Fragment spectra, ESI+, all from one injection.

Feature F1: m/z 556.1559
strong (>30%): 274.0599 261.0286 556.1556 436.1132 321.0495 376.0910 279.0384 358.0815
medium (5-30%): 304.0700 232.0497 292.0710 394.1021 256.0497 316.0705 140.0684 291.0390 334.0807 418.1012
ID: Precursor loses C6H10O5 to 394.1021, C6H12O6 to 376.0910, C12H20O10 to 232.0497. Candidate ion formulas, none certain: C26H26N3O11+ (score 0.24, explains 96%). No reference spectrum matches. Retention 110 s.

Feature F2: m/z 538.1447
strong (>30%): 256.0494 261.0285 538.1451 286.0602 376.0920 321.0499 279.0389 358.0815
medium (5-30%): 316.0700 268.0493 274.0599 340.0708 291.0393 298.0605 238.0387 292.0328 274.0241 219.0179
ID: Precursor loses C6H10O5 to 376.0920, C6H12O6 to 358.0815. No confident formula. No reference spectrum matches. Retention 112 s.

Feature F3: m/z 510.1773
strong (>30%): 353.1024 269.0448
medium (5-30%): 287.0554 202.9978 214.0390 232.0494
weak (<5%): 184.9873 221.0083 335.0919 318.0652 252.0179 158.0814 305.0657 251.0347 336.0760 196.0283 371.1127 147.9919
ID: Candidate ion formulas, none certain: C22H33NNaO9S+ (score 0.11, explains 96%). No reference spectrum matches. Retention 113 s.

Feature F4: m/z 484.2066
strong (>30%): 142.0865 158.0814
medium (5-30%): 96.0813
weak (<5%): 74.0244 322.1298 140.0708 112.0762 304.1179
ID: Fragments with one fitting formula: 158.0814 C7H12NO3+, 142.0865 C7H12NO2+, 96.0813 C6H10N+. Candidate ion formulas, none certain: C25H30N3O7+ (score 0.11, explains 100%). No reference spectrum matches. Retention 115 s.

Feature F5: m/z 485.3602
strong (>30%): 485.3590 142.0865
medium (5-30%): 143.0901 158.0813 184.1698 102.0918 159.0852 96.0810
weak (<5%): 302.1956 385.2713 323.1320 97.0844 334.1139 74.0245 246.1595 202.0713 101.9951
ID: C26H49N2O6+; most likely C26H48N2O6 as [M+H]+. No structure assigned. This scan alone may not settle the call. Estimated probability 0.81. Retention 116 s.
Fragment ions: 96.0810 C6H10N+; 102.0918 C5H12NO+; 142.0865 C7H12NO2+; 158.0813 C7H12NO3+; 184.1698 C11H22NO+; 302.1956 C15H28NO5+; 385.2713 C20H37N2O5+; 485.3590 precursor
Possible structures for C26H48N2O6 [M+H]+ (probability): CC1(C)CC(OC(=O)CCC(=O)OC2CC(C)(C)N(CCO)C(C)(C)C2)CC(C)(C)N1CCO: 0.40; CCON1C(C)(C)CC(OC(=O)CCC(=O)OC2CC(C)(C)N(OCC)C(C)(C)C2)CC1(C)C: 0.04; none of these: 0.56

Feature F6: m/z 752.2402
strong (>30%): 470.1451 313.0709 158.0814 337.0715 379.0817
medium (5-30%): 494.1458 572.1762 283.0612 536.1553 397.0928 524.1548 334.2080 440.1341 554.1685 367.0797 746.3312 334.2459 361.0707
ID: C34H42NO18+; most likely C34H41NO18 as [M+H]+. No structure assigned. Estimated probability 0.85. Retention 217 s.
Fragment ions: 158.0814 C7H12NO3+; 283.0612 C16H11O5+; 313.0709 C17H13O6+; 337.0715 C19H13O6+; 361.0707 C21H13O6+; 367.0797 C20H15O7+; 379.0817 C21H15O7+; 397.0928 C21H17O8+; 440.1341 C23H22NO8+; 470.1451 C24H24NO9+; 494.1458 C26H24NO9+; 524.1548 C27H26NO10+; 536.1553 C25H28O13+•; 554.1685 C28H28NO11+; 572.1762 C28H30NO12+

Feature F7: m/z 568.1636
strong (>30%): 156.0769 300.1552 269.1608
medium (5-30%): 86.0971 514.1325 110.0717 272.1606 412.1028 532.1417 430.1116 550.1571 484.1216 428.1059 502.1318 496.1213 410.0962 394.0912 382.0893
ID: Precursor loses 2 H2O to 532.1417, 3 H2O to 514.1325. Fragments with one fitting formula: 156.0769 C6H10N3O2+, 86.0971 C5H12N+. Often a marker: 86.0971 (leucine or isoleucine immonium); isomers are possible. No confident formula. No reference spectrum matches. Retention 225 s.

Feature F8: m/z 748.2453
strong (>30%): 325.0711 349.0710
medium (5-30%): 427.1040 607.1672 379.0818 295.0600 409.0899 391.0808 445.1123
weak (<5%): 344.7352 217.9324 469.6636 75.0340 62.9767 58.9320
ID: Candidate ion formulas, none certain: C35H42NO17+ (score 0.80, explains 81%). If right, neutral C35H38O17, [M+NH4]+. If C35H42NO17+: peaks explained: 607.1672 C28H31O15+, 445.1123 C22H21O10+, 427.1040 C22H19O9+, 391.0808 C22H15O7+, 379.0818 C21H15O7+, 349.0710 C20H13O6+, 325.0711 C18H13O6+, 295.0600 C17H11O5+. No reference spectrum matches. Retention 243 s.

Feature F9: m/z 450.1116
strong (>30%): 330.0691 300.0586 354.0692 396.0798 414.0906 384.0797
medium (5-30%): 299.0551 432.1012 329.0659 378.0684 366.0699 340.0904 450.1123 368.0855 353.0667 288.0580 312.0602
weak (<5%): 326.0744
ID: Precursor loses H2O to 432.1012, 2 H2O to 414.0906, 3 H2O to 396.0798. No confident formula. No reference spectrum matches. Retention 246 s.

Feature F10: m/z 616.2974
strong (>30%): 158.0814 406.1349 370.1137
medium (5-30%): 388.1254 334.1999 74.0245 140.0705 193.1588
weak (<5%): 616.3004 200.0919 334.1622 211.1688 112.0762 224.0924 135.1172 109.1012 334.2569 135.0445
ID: Tentative composition C29H46NO13+. Estimated probability 0.76. Retention 269 s.
Fragment ions: 74.0245 C2H4NO2+; 140.0705 C7H10NO2+; 158.0814 C7H12NO3+; 193.1588 C13H21O+; 334.1999 C19H28NO4+; 370.1137 C16H20NO9+; 388.1254 C16H22NO10+; 406.1349 C16H24NO11+; 616.3004 precursor

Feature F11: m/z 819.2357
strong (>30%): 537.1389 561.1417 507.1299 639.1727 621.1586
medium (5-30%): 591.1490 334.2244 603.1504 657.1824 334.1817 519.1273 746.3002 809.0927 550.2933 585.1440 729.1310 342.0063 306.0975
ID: Precursor loses C6H10O5 to 657.1824, C6H12O6 to 639.1727. No confident formula. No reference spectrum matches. Retention 289 s.

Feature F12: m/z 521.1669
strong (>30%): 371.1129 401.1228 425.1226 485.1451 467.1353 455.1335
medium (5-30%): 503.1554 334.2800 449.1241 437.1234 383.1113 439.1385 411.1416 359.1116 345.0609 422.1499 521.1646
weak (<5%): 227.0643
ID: C25H29O12+; most likely C25H28O12 as [M+H]+. No structure assigned. Estimated probability 0.75. Retention 301 s.
Fragment ions: 345.0609 C17H13O8+; 359.1116 C19H19O7+; 371.1129 C20H19O7+; 383.1113 C21H19O7+; 401.1228 C21H21O8+; 425.1226 C23H21O8+; 437.1234 C24H21O8+; 439.1385 C24H23O8+; 449.1241 C25H21O8+; 455.1335 C24H23O9+; 467.1353 C25H23O9+; 485.1451 C25H25O10+; 503.1554 C25H27O11+; 521.1646 precursor

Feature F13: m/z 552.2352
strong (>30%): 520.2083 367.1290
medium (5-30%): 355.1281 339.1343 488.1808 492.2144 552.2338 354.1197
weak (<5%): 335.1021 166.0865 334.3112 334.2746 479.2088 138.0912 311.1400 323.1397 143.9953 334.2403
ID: C29H34N3O8+; most likely C29H33N3O8 as [M+H]+. No structure assigned. Likely class: Tetrapyrroles and derivatives. Estimated probability 0.74. Retention 303 s.
Fragment ions: 166.0865 C9H12NO2+; 335.1021 C19H15N2O4+; 339.1343 C19H19N2O4+; 354.1197 C16H20NO8+; 355.1281 C19H19N2O5+; 367.1290 C20H19N2O5+; 488.1808 C27H26N3O6+; 492.2144 C27H30N3O6+; 520.2083 C28H30N3O7+; 552.2338 precursor

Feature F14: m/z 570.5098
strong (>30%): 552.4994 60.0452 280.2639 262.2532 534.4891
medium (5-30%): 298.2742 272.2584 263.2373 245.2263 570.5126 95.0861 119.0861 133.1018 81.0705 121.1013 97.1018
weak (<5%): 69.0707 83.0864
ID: C34H68NO5+; most likely C34H67NO5 as [M+H]+. No structure assigned. Estimated probability 1.00. Retention 465 s.
Fragment ions: 60.0452 C2H6NO+; 69.0707 C5H9+; 81.0705 C6H9+; 83.0864 C6H11+; 95.0861 C7H11+; 97.1018 C7H13+; 119.0861 C9H11+; 121.1013 C9H13+; 133.1018 C10H13+; 245.2263 C18H29+; 262.2532 C18H32N+; 263.2373 C18H31O+; 272.2584 C16H34NO2+; 280.2639 C18H34NO+; 298.2742 C18H36NO2+; 534.4891 C34H64NO3+; 552.4994 C34H66NO4+; 570.5126 precursor

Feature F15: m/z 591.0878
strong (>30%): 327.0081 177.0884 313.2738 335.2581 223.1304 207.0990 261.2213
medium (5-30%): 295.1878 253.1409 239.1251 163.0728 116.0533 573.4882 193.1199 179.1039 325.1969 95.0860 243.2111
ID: Fragments with one fitting formula: 95.0860 C7H11+. No confident formula. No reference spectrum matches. Retention 470 s.

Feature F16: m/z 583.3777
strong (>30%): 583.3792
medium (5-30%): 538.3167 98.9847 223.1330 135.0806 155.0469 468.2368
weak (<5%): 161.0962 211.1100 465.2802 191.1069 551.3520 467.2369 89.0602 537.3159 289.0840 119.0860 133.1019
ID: Fragments with one fitting formula: 135.0806 C9H11O+, 89.0602 C4H9O2+. No confident formula. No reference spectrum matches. Retention 474 s.

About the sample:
Sample origin: Passiflora incarnata
Acquired on: Orbitrap Fusion
Setting: botanical garden, adult live plants
Material: stem
Dataset: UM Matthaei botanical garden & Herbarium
Keywords: Plant peptides
